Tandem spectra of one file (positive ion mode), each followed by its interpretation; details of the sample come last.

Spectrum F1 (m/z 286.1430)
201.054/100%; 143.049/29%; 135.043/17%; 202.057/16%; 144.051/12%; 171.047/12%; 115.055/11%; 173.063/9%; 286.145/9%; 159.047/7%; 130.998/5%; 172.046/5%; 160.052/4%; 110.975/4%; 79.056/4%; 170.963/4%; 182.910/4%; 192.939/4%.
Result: Ion formula C17H20NO3+; adduct and structure open. A better scan would help confirm this. It comes off at 5.5 min.
Peak formulas, by exact mass: m/z 286.145 C17H20NO3+ precursor; m/z 201.054 C12H9O3+ (C5H11N lost); m/z 143.049 C10H7O+; m/z 135.043 C8H7O2+

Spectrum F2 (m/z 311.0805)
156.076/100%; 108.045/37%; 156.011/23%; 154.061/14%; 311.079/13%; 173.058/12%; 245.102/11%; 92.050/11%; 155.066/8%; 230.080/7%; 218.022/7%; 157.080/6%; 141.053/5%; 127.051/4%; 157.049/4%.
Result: Likely Sulfadimethoxine, COc1cc(NS(=O)(=O)c2ccc(N)cc2)nc(OC)n1 (C12H14N4O4S, [M+H]+). It comes off at 3.9 min.
Peak formulas, by exact mass: m/z 311.079 C12H15N4O4S+ precursor; m/z 245.102 C12H13N4O2+ (H2O2S lost); m/z 173.058 C9H7N3O+•; m/z 157.049 C7H9O4+; m/z 156.076 C6H10N3O2+; m/z 156.011 C6H6NO2S+; m/z 154.061 C6H8N3O2+; m/z 127.051 C5H7N2O2+; m/z 108.045 C6H6NO+; m/z 92.050 C6H6N+
Candidates for C12H14N4O4S [M+H]+, with the chance of each: Sulfadimethoxine, COc1cc(NS(=O)(=O)c2ccc(N)cc2)nc(OC)n1, p=78%; sulphamoprine, COc1cc(OC)nc(NS(=O)(=O)c2ccc(N)cc2)n1, p=9%; Sulfadoxine, COc1ncnc(NS(=O)(=O)c2ccc(N)cc2)c1OC, p=5%; none of these, p=8%

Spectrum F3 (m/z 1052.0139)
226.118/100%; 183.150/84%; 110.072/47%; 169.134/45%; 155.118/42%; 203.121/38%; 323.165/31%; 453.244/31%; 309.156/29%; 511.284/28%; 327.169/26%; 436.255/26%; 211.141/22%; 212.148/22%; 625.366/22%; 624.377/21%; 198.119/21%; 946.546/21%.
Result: Low-mass fragments fit 169.134 C9H17N2O+, 155.118 C8H15N2O+. It comes off at 5.3 min.

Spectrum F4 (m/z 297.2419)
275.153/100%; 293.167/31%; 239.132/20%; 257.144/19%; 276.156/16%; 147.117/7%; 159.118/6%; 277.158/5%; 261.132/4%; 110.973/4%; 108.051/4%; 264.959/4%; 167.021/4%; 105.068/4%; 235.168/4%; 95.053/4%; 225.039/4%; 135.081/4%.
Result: Tentative composition C18H33O3+. A better scan would help confirm this. Much of the strong signal is not assigned to this ion. It comes off at 7.0 min.

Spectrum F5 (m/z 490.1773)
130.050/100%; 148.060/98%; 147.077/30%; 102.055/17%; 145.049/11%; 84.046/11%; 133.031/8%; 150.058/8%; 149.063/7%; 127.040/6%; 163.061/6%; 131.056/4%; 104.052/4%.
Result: Likely magnesium adduct ion: MgC17H30N4O11+. It comes off at 0.3 min.

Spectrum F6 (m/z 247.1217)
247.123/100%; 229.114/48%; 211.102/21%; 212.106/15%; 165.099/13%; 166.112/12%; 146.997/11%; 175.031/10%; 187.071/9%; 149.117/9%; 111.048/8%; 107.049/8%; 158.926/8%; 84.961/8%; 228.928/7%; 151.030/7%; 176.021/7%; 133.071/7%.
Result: Unknown. It comes off at 6.1 min.

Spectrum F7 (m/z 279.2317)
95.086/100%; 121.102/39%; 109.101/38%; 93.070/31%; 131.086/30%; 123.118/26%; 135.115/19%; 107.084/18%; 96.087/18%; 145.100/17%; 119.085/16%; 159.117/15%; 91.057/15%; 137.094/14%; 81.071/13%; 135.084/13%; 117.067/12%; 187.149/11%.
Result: Ion formula C18H31O2+; adduct and structure open. A better scan would help confirm this. It comes off at 7.7 min.
Peak formulas, by exact mass: m/z 131.086 C10H11+; m/z 121.102 C9H13+; m/z 119.085 C9H11+; m/z 109.101 C8H13+; m/z 95.086 C7H11+; m/z 93.070 C7H9+

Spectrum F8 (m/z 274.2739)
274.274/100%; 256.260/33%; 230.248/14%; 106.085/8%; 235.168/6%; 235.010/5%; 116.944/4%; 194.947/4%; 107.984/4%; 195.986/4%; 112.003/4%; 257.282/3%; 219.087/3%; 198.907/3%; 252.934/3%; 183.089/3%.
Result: Tentative composition C16H36NO2+. It comes off at 5.3 min.

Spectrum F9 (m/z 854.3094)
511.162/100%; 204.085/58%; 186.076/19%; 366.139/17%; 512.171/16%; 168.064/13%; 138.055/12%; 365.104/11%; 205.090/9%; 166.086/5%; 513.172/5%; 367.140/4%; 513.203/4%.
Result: Ion formula C32H56NO25+; adduct and structure open. A better scan would help confirm this. It comes off at 0.5 min.

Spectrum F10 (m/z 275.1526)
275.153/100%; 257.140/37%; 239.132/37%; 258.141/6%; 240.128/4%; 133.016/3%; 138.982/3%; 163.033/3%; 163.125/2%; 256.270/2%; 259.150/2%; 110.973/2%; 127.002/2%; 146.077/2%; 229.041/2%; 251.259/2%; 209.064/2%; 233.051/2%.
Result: Mass differences fit 2 H2O to 239.132. It comes off at 7.0 min.

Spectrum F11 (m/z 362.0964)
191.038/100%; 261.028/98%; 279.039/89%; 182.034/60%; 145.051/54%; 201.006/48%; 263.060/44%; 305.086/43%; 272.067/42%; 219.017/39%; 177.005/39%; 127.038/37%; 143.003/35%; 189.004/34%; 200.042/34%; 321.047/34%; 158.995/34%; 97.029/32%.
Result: Mass differences fit C6H12O6 to 182.034. Low-mass fragments fit 145.051 C7H5N4+, 97.029 C5H5O2+. It comes off at 0.4 min.

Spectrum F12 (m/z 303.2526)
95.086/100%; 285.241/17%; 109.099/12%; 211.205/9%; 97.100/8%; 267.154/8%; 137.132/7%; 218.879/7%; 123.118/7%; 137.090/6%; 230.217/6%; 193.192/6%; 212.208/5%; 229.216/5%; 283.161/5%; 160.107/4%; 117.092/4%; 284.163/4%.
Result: Tentatively the lipid MG 14:0 (C17H34O4, [M+H]+). A better scan would help confirm this. It comes off at 7.3 min.
Peak formulas, by exact mass: m/z 285.241 C17H33O3+ (H2O lost); m/z 229.216 C14H29O2+ (C3H6O2 lost); m/z 211.205 C14H27O+ (C3H8O3 lost); m/z 137.132 C10H17+; m/z 95.086 C7H11+

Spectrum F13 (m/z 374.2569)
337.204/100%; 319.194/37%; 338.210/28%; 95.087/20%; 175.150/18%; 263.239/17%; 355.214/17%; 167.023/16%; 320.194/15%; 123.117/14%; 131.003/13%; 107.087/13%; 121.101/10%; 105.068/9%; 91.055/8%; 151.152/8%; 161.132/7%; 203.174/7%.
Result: Low-mass fragments fit 123.117 C9H15+, 121.101 C9H13+. It comes off at 7.7 min.

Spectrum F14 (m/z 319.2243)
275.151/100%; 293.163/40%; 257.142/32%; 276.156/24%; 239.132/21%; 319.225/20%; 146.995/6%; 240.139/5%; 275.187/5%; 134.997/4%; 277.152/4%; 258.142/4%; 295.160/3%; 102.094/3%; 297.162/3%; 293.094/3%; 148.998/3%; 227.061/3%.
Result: Ion formula C18H32NaO3+; adduct and structure open. This ion alone may not settle the call. Much of the strong signal is not assigned to this ion. It comes off at 7.0 min.

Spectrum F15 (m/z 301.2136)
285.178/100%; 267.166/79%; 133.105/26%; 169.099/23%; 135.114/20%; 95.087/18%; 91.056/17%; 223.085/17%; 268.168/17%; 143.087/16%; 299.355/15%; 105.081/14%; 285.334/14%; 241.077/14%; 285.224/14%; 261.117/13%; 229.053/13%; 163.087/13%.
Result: Tentative composition C18H30NaO2+. A better scan would help confirm this. Much of the strong signal is not assigned to this ion. It comes off at 7.7 min.

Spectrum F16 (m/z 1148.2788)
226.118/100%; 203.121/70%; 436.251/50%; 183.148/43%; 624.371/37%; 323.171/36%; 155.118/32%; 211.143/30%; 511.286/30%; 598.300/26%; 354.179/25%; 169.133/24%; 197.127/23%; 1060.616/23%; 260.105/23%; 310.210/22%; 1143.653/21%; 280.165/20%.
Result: Low-mass fragments fit 155.118 C8H15N2O+. It comes off at 5.2 min.

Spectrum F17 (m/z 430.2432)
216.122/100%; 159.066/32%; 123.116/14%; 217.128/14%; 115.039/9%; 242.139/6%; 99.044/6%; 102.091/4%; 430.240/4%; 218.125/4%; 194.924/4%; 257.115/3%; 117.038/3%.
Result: Likely COC(=O)CCC(=O)OCCN1C(C)(C)CC(OC(=O)CCC(=O)OC)CC1(C)C (C21H35NO8, [M+H]+). It comes off at 3.4 min.
Peak formulas, by exact mass: m/z 430.240 C21H36NO8+ precursor; m/z 242.139 C12H20NO4+; m/z 216.122 C10H18NO4+; m/z 159.066 C7H11O4+; m/z 123.116 C9H15+; m/z 115.039 C5H7O3+; m/z 102.091 C5H12NO+; m/z 99.044 C5H7O2+
Candidates for C21H35NO8 [M+H]+, with the chance of each: COC(=O)CCC(=O)OCCN1C(C)(C)CC(OC(=O)CCC(=O)OC)CC1(C)C, p=75%; none of these, p=25%

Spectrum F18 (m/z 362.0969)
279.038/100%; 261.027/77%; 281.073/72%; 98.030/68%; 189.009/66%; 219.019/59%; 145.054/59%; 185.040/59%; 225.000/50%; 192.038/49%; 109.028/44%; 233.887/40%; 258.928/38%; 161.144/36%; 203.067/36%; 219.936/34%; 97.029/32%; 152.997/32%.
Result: Low-mass fragments fit 97.029 C5H5O2+. It comes off at 0.9 min.

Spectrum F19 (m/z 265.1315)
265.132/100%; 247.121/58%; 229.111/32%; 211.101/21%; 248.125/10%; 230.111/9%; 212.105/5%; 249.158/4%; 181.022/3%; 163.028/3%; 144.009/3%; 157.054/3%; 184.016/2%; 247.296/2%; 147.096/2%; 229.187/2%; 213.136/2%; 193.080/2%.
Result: Mass differences fit H2O to 247.121, 2 H2O to 229.111, 3 H2O to 211.101. Ranked ion formulas (unconfirmed): C10H22N2O4P+, score 0.76. The first would be C10H21N2O4P as [M+H]+. It comes off at 6.1 min.

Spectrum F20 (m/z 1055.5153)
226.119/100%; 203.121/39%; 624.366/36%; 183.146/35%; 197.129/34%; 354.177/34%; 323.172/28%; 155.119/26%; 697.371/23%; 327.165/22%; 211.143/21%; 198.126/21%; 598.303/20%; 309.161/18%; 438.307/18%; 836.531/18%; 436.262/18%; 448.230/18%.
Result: Low-mass fragments fit 155.119 C8H15N2O+. It comes off at 5.3 min.

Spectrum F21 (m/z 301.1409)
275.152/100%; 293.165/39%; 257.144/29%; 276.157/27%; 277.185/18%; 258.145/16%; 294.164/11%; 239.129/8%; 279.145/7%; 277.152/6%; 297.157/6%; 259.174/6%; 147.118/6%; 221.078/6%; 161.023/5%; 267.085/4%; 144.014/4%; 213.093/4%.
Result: Ion formula C16H22NaO4+; adduct and structure open. This ion alone may not settle the call. Much of the strong signal is not assigned to this ion. It comes off at 7.0 min.

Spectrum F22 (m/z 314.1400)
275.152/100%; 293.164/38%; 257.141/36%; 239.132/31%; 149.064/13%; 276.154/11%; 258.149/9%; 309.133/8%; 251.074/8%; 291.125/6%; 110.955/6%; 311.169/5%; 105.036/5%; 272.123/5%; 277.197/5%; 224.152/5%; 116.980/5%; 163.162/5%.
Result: Tentative composition C18H20NO4+. A better scan would help confirm this. Much of the strong signal is not assigned to this ion. It comes off at 7.1 min.

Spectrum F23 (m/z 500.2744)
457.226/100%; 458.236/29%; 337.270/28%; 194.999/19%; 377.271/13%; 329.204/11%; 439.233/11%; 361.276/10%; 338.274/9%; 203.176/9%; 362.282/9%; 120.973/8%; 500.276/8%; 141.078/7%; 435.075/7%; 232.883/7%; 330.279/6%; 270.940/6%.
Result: Ion formula C23H44NNaO7P+; adduct and structure open. Much of the strong signal is not assigned to this ion. It comes off at 6.3 min.

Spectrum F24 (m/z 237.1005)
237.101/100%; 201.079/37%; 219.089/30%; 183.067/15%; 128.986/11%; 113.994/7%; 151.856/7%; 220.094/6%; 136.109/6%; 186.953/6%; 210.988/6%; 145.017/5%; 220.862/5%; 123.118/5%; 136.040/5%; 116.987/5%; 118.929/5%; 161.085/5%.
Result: Mass differences fit H2O to 219.089, 2 H2O to 201.079. It comes off at 5.2 min.

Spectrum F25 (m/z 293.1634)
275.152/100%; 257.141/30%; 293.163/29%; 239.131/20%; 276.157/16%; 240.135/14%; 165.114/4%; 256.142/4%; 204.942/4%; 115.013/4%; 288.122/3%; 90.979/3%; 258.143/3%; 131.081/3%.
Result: Mass differences fit H2O to 275.152, 2 H2O to 257.141, 3 H2O to 239.131. It comes off at 7.1 min.

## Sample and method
Species: Homo sapiens
Acquired on: maXis
Material: breast milk
Extract: methanol-water (4:1)
Method: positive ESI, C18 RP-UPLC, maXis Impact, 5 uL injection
Clinical group: healthy
MassIVE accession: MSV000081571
